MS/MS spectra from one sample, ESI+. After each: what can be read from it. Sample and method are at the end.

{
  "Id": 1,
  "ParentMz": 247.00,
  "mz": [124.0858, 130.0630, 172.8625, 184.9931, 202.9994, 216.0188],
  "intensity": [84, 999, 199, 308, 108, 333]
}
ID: Reads as inorganic or metal-containing ion. This scan alone may not settle the call. tR 432 s.

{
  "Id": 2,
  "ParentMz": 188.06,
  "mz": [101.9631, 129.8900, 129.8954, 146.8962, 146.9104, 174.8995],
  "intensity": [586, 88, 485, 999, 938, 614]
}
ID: Reads as inorganic or metal-containing ion. This scan alone may not settle the call. tR 433 s.

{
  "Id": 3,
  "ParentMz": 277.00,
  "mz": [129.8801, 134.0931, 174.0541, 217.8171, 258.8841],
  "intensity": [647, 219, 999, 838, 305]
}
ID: Reads as inorganic or metal-containing ion. This scan alone may not settle the call. tR 432 s.

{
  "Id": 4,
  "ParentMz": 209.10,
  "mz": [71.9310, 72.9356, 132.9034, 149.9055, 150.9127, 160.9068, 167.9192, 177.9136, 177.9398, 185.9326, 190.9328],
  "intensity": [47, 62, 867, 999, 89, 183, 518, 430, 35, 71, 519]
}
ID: Reads as inorganic or metal-containing ion. tR 432 s.

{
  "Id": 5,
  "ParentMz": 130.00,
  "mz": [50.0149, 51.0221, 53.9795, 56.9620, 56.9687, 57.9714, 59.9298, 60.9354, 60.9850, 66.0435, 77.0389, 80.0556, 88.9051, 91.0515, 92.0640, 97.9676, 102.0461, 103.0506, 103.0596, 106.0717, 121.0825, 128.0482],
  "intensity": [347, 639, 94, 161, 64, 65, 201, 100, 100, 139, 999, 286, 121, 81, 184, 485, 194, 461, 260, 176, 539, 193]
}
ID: Reads as inorganic or metal-containing ion. This scan alone may not settle the call. tR 432 s.

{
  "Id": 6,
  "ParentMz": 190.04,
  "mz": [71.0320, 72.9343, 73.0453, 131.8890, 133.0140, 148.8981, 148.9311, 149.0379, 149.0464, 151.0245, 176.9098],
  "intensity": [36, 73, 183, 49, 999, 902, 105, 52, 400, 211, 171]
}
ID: Reads as inorganic or metal-containing ion. This scan alone may not settle the call. tR 433 s.

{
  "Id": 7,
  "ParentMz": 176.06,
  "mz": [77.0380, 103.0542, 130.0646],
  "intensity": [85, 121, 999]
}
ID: Reads as inorganic or metal-containing ion. This scan alone may not settle the call. tR 433 s.

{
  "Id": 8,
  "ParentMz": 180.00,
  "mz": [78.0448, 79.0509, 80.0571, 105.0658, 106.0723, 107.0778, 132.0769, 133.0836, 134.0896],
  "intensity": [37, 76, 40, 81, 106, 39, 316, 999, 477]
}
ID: Reads as inorganic or metal-containing ion. This scan alone may not settle the call. tR 432 s.

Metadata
MS platform: ABI Sciex 5600 TripleTOF
Run type: standard
Run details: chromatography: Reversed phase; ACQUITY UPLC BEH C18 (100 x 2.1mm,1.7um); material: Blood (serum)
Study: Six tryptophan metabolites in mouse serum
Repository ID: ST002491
